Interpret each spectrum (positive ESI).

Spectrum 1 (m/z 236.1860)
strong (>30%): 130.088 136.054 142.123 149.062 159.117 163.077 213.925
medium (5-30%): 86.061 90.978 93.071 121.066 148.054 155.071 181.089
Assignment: No confident match or formula. Elutes at 3.3 min.

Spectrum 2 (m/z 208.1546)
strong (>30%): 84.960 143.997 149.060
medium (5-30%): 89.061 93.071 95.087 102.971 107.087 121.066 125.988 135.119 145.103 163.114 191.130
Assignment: Best ion formula, uncertain: C9H22NO4+. This ion alone may not settle the call. Some main peaks are unassigned, so the spectrum may be mixed. Elutes at 3.4 min.

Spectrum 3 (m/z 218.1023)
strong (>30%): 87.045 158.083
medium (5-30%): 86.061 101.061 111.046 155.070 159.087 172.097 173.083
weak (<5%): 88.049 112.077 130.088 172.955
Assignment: Best ion formula, uncertain: C9H16NO5+. The call may need more than this one scan. Elutes at 3.4 min.

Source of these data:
Species: Zea mays
Instrument: Q-Exactive
Study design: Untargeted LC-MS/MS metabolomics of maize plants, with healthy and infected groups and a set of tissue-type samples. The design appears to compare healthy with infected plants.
Method: Q-Exactive LC-MS/MS
Health: healthy
Project: 3D-Maize I
